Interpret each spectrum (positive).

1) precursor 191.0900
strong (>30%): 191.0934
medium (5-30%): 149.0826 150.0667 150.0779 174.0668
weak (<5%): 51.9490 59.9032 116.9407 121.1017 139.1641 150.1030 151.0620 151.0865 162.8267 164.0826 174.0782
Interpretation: Ion formula probably C9H11N4O+. Confidence 0.83. Retention time: 357 s.
Peaks:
m/z 191.0934 C9H11N4O+ precursor
m/z 174.0668 C9H8N3O+ (loss of NH3)
m/z 164.0826 C8H10N3O+ (loss of HCN)
m/z 151.0865 C8H11N2O+ (loss of CN2)
m/z 151.0620 C6H7N4O+ (loss of C3H4)
m/z 150.0667 C7H8N3O+ (loss of C2H3N)
m/z 149.0826 C7H9N4+ (loss of C2H2O)

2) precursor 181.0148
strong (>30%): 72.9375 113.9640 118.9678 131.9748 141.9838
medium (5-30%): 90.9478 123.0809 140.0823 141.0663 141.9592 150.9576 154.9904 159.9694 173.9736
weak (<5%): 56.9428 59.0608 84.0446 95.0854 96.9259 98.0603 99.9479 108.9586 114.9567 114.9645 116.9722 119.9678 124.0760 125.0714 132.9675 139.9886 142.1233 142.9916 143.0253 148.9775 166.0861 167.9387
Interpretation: Likely inorganic or metal-containing ion. Confidence 0.80. Retention time: 399 s.

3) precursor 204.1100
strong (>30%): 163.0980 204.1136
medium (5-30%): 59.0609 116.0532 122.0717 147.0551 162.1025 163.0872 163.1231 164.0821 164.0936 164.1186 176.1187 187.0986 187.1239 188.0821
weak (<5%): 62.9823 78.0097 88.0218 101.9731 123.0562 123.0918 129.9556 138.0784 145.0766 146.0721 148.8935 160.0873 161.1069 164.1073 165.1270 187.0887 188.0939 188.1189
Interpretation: Fragments with one fitting formula: 164.1186 C9H14N3+, 163.0980 C8H11N4+, 162.1025 C9H12N3+, 123.0918 C7H11N2+, 123.0562 C6H7N2O+, 122.0717 C6H8N3+, 59.0609 C2H7N2+. No confident formula. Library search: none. Retention time: 451 s.

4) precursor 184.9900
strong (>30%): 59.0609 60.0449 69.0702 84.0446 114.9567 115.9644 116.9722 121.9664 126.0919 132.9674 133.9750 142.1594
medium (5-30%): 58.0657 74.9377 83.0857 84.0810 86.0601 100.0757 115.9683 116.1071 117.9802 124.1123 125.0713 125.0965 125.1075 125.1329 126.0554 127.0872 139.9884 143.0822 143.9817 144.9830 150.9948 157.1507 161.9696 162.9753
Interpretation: No confident formula. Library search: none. Retention time: 453 s.

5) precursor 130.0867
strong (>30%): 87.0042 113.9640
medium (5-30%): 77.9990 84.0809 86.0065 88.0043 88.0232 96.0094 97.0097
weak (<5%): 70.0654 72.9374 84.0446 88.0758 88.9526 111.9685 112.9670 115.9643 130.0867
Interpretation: Ion formula probably C6H12NO2+. Some main peaks are unassigned, so the spectrum may be mixed. Retention time: 484 s.

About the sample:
Source: Mus musculus
Mass spectrometer: Q Exactive
Sample metadata: material: blood plasma; time: 10 weeks
Study: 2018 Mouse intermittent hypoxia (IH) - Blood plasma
Tags: intermittent hypoxia, Blood plasma
